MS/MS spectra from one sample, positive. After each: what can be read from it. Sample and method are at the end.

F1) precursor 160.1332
**Major, >15%** 60.0813 [C3H10N+] / 101.0598 [C5H9O2+] / 113.9638 / 131.9745 / 160.1334 [precursor]
**Minor, <15%** 55.0548 [C4H7+] / 57.0340 [C3H5O+] / 72.9374 / 83.0492 [C5H7O+] / 90.9476 / 155.0294
Assignment: Ion formula probably C8H18NO2+. This spectrum alone may not be enough to confirm it. tR 36 s.

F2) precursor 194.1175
**Major, >15%** 135.0441 [C8H7O2+] / 188.9246 / 194.1177 [precursor]
**Minor, <15%** 58.0657 [C3H8N+] / 107.0496 [C7H7O+] / 148.0758 [C9H10NO+] / 165.0641 / 170.9144
Assignment: Tentatively (4-carboxyphenyl)methyl-trimethylazanium, C[N+](C)(C)Cc1ccc(C(=O)O)cc1 or a related isomer (C11H16NO2, [M]+). tR 37 s.
Structure candidates for C11H16NO2 [M]+, most likely first: (4-carboxyphenyl)methyl-trimethylazanium, C[N+](C)(C)Cc1ccc(C(=O)O)cc1, p=0.39; (3-carboxyphenyl)methyl-trimethylazanium, C[N+](C)(C)Cc1cccc(C(=O)O)c1, p=0.03; something else, p=0.58

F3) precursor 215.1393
**Major, >15%** 70.0655 [C4H8N+] / 72.0811 [C4H10N+] / 84.0446 [C4H6NO+] / 84.9599 / 86.0966 [C5H12N+] / 116.0707 [C5H10NO2+] / 169.1336 [C9H17N2O+] / 176.9384 / 187.1443 [C9H19N2O2+] / 215.1389 [precursor]
**Minor, <15%** 55.0547 [C4H7+] / 56.0501 [C3H6N+] / 58.0657 [C3H8N+] / 71.0159 / 74.0604 [C3H8NO+] / 101.0707 [C4H9N2O+] / 132.1022 [C6H14NO2+] / 158.9280 / 187.1074 [C8H15N2O3+] / 197.0930 / 204.1274
Assignment: C10H19N2O3+; most likely C10H18N2O3 as [M+H]+. No structure assigned. A better scan would help confirm this. tR 39 s.

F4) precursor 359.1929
**Major, >15%** 313.1877 [C14H25N4O4+] / 359.1930 [precursor]
**Minor, <15%** 51.8957 / 70.0655 [C4H8N+] / 72.0811 [C4H10N+] / 86.0965 [C5H12N+] / 94.8989 / 107.9229 / 185.1657 [C10H21N2O+] / 267.1824 [C13H23N4O2+] / 284.1570 / 295.1766 [C14H23N4O3+] / 302.0223 / 325.8485
Assignment: Ion formula probably C15H27N4O6+. This spectrum alone may not be enough to confirm it. tR 53 s.

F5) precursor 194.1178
**Major, >15%** 135.0441 [C8H7O2+] / 194.1177 [precursor]
**Minor, <15%** 58.0657 [C3H8N+] / 107.0493 [C7H7O+] / 188.9242
Assignment: Tentatively (4-carboxyphenyl)methyl-trimethylazanium, C[N+](C)(C)Cc1ccc(C(=O)O)cc1 (C11H16NO2, [M]+). tR 69 s.
Structure candidates for C11H16NO2 [M]+, most likely first: (4-carboxyphenyl)methyl-trimethylazanium, C[N+](C)(C)Cc1ccc(C(=O)O)cc1, p=0.56; (3-carboxyphenyl)methyl-trimethylazanium, C[N+](C)(C)Cc1cccc(C(=O)O)c1, p=0.06; something else, p=0.38

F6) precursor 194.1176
**Major, >15%** 135.0441 [C8H7O2+] / 194.1176 [precursor]
**Minor, <15%** 58.0656 [C3H8N+] / 188.9244
Assignment: Tentatively (4-carboxyphenyl)methyl-trimethylazanium, C[N+](C)(C)Cc1ccc(C(=O)O)cc1 (C11H16NO2, [M]+). tR 84 s.
Structure candidates for C11H16NO2 [M]+, most likely first: (4-carboxyphenyl)methyl-trimethylazanium, C[N+](C)(C)Cc1ccc(C(=O)O)cc1, p=0.57; (3-carboxyphenyl)methyl-trimethylazanium, C[N+](C)(C)Cc1cccc(C(=O)O)c1, p=0.06; something else, p=0.37

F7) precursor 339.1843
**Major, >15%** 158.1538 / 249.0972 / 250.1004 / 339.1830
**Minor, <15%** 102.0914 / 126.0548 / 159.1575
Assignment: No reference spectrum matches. No confident formula. By mass alone: 158.1538 C9H20NO+, 102.0914 C5H12NO+. tR 87 s.

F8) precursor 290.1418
**Major, >15%** 112.1121 [C7H14N+] / 290.1419 [precursor]
**Minor, <15%** 69.0701 [C5H9+] / 179.0373 [C9H8ClN2+] / 247.1001 [C14H16ClN2+]
Assignment: Composition C16H21ClN3+; not identified further. tR 92 s.
Structure candidates, most likely first: Cletoquine, CC(CCCNCCO)Nc1ccnc2cc(Cl)ccc12 as [M+H-H2O]+, p=0.30; C=CNCCCC(C)Nc1ccnc2cc(Cl)ccc12 as [M+H]+ (in silico), p=0.05; something else, p=0.65

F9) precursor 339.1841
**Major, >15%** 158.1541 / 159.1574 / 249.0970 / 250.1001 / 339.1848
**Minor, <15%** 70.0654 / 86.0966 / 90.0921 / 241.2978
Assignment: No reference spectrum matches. No confident formula. By mass alone: 158.1541 C9H20NO+, 86.0966 C5H12N+, 70.0654 C4H8N+. tR 117 s.

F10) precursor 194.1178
**Major, >15%** 135.0441 [C8H7O2+] / 194.1176 [precursor]
**Minor, <15%** 58.0656 [C3H8N+] / 107.0485 [C7H7O+]
Assignment: Tentatively (4-carboxyphenyl)methyl-trimethylazanium, C[N+](C)(C)Cc1ccc(C(=O)O)cc1 (C11H16NO2, [M]+). tR 143 s.
Structure candidates for C11H16NO2 [M]+, most likely first: (4-carboxyphenyl)methyl-trimethylazanium, C[N+](C)(C)Cc1ccc(C(=O)O)cc1, p=0.58; (3-carboxyphenyl)methyl-trimethylazanium, C[N+](C)(C)Cc1cccc(C(=O)O)c1, p=0.06; something else, p=0.36

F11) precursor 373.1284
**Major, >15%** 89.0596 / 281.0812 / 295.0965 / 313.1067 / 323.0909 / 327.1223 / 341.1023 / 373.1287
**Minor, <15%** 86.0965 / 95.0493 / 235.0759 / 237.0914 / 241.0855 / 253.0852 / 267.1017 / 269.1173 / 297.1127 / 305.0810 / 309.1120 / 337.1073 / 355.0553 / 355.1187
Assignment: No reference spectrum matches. No confident formula. Neutral losses: H2O to 355.1187, CH4O to 341.1023, CH2O2 to 327.1223, C2H4O2 to 313.1067. By mass alone: 95.0493 C6H7O+, 89.0596 C4H9O2+, 86.0965 C5H12N+. Possible markers: 89.0596 (polyethylene glycol unit), 86.0965 (leucine or isoleucine immonium). tR 176 s.

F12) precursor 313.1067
**Major, >15%** 84.9598 / 253.0860 [C16H13O3+] / 313.1066 [precursor]
**Minor, <15%** 78.9361 / 198.8121 / 210.8562 / 211.0758 [C14H11O2+] / 217.9970
Assignment: Composition C18H17O5+; not identified further. A better scan would help confirm this. tR 209 s.

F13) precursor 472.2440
**Major, >15%** 126.0913 [C7H12NO+] / 180.1014 [C10H14NO2+] / 287.1396 [C16H19N2O3+] / 329.1505 [C18H21N2O4+] / 347.1601 [C18H23N2O5+] / 412.2238 [C23H30N3O4+] / 472.2435 [precursor]
**Minor, <15%** 61.0024 / 80.0586 / 83.0857 [C6H11+] / 112.1100 / 269.1287 [C16H17N2O2+] / 302.1395 [C17H20NO4+] / 330.1343 [C18H20NO5+] / 346.1527
Assignment: C25H34N3O6+; most likely C25H33N3O6 as [M+H]+. No structure assigned. Class: Tetrapyrroles and derivatives. tR 215 s.

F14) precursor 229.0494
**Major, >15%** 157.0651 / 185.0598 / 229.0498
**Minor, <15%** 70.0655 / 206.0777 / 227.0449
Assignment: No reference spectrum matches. No confident formula. Neutral losses: CO2 to 185.0598. By mass alone: 70.0655 C4H8N+. Possible markers: 70.0655 (proline immonium). tR 229 s.

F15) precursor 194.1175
**Major, >15%** 135.0441 [C8H7O2+] / 194.1176 [precursor]
**Minor, <15%** 58.0656 [C3H8N+] / 107.0493 [C7H7O+] / 134.0961 [C9H12N+]
Assignment: Tentatively (4-carboxyphenyl)methyl-trimethylazanium, C[N+](C)(C)Cc1ccc(C(=O)O)cc1 (C11H16NO2, [M]+). tR 260 s.
Structure candidates for C11H16NO2 [M]+, most likely first: (4-carboxyphenyl)methyl-trimethylazanium, C[N+](C)(C)Cc1ccc(C(=O)O)cc1, p=0.58; (3-carboxyphenyl)methyl-trimethylazanium, C[N+](C)(C)Cc1cccc(C(=O)O)c1, p=0.06; something else, p=0.36

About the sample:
Organism: Homo sapiens
Acquired on: Q Exactive
Sample metadata: treatment: Rox diet; clinical group: rheumatoid arthritis; material: feces; time: 14 days after diet start
Study: Pilot Data - Human Rheumatoid arthritis
Accession: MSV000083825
